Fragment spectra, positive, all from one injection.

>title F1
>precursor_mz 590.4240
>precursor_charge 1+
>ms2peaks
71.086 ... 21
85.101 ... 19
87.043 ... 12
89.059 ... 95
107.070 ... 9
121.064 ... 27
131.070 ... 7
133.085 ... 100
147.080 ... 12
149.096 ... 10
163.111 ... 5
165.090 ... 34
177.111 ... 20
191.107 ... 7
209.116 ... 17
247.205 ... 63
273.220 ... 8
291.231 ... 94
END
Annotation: [M+NH4]+ of C31H56O9; a weak lead is CCCCCCCCCc1ccc(OCCOCCOCCOCCOCCOCCOCCOCCO)cc1 or something close to it. Likely class: Phenol ethers. (p = 0.52). RT = 594 s.
Ranked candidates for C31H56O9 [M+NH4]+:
CCCCCCCCCc1ccc(OCCOCCOCCOCCOCCOCCOCCOCCO)cc1: 0.30
CCCCCCC(C)(C)c1ccc(OCCOCCOCCOCCOCCOCCOCCOCCO)cc1: 0.20
none of these: 0.50

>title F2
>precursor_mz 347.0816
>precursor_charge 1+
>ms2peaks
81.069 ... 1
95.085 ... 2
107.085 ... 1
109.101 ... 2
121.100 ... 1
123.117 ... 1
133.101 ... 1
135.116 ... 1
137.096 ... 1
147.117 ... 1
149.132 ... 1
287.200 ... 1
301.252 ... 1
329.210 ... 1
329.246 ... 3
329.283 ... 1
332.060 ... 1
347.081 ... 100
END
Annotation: Small ions: 137.096 C9H13O+, 135.116 C10H15+, 123.117 C9H15+, 121.100 C9H13+, 109.101 C8H13+, 107.085 C8H11+, 95.085 C7H11+, 81.069 C6H9+. RT = 603 s

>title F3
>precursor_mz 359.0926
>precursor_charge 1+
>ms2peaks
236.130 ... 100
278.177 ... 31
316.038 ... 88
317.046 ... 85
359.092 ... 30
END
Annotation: Losses from the precursor: C3H6 to 317.046. Ranked ion formulas (unconfirmed): C22H16ClN2O+ 0.29. RT = 611 s

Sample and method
Source given for the study: environmental samples
MS platform: LTQ Orbitrap Elite
Material: sea spray aerosol on filter
Study: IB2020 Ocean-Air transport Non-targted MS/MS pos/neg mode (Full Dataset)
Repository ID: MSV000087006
